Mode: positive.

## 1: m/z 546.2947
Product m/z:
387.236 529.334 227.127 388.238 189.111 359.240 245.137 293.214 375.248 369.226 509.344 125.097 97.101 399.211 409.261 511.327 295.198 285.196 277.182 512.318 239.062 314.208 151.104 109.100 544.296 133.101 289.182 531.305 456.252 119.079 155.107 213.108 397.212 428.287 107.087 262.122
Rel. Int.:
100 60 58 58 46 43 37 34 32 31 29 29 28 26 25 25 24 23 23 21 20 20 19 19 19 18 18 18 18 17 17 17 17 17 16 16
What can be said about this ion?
Low-mass fragments fit 107.087 C8H11+, 97.101 C7H13+. Formula: undetermined. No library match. tR 5.0 min.

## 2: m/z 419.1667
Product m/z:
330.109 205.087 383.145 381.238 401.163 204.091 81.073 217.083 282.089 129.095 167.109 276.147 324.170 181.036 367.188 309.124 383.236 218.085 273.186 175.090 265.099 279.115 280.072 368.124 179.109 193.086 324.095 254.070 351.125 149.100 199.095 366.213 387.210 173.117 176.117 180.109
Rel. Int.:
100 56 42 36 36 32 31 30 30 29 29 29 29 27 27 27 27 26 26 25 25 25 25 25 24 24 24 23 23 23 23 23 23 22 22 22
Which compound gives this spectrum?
Ion formula probably C22H27O8+. This scan alone may not settle the call. tR 3.8 min.

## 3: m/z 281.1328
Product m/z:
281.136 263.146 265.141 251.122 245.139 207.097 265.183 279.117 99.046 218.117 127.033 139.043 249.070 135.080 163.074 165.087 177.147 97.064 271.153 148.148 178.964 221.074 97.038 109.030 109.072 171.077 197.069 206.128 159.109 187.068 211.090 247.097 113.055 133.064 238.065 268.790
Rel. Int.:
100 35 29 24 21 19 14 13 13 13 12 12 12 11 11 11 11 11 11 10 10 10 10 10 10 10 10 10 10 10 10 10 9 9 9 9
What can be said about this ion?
Precursor loses CH2O to 251.122. Low-mass fragments fit 99.046 C5H7O2+. Formula: undetermined. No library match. tR 2.8 min.

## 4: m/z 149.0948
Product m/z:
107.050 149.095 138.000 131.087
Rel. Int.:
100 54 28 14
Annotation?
Likely formula C10H12O ([M+H]+, ion C10H13O+). tR 2.8 min.
Fragment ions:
- 107.050: C7H7O+ (C3H6 lost)
- 131.087: C10H11+ (H2O lost)
- 149.095: C10H13O+ (precursor)
Structure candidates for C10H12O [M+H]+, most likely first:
- 1-but-1-enyl-7-oxabicyclo[4.1.0]hepta-2,4-diene, CCC=CC12C=CC=CC1O2 (8%)
- Cuminaldehyde, CC(C)c1ccc(C=O)cc1 (3%)
- not listed (89%)

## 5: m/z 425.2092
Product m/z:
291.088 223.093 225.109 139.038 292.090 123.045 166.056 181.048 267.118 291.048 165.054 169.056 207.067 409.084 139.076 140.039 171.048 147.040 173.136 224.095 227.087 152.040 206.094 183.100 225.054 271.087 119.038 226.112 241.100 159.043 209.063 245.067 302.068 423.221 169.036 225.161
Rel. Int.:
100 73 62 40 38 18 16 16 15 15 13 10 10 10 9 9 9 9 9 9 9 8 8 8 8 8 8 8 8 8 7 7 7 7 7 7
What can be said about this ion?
Ion formula probably C20H32NaO8+. The selected precursor is its M+2 isotope peak. tR 2.0 min.

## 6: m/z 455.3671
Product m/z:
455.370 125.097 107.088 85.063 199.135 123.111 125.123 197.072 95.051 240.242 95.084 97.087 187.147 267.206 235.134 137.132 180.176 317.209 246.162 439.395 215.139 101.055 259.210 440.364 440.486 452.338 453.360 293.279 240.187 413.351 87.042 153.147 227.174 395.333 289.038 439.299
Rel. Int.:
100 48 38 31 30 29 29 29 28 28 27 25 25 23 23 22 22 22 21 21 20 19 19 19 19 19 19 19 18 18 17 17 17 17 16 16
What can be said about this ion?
Ion formula probably C27H51O5+. Another ion of the same compound would help confirm this. Much of the strong signal is not assigned to this ion. tR 7.8 min.

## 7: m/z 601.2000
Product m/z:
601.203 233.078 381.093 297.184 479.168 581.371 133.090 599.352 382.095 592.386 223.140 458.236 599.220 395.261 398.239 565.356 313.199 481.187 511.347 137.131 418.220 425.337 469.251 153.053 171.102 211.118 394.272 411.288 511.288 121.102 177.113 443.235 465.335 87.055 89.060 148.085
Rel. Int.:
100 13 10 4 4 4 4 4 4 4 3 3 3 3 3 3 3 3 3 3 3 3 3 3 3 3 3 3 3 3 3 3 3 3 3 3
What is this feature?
Low-mass fragments fit 121.102 C9H13+, 89.060 C4H9O2+, 87.055 C3H7N2O+. Possible markers: 89.060 (polyethylene glycol unit). Formula: undetermined. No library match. tR 6.5 min.

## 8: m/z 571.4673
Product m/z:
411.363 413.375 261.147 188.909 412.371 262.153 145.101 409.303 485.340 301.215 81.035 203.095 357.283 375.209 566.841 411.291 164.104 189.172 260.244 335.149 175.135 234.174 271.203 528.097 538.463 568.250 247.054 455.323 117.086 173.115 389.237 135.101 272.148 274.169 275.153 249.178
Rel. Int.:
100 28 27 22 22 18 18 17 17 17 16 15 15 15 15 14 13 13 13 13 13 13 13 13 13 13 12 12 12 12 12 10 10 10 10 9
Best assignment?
Low-mass fragments fit 135.101 C6H15O3+, 81.035 C5H5O+. Formula: undetermined. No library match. tR 9.3 min.

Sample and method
MS platform: maXis
Sample: method: reverse phase C18, positive ESI, Maxis Impact II; run type: blank
Dataset: Lululemon clothes study
Repository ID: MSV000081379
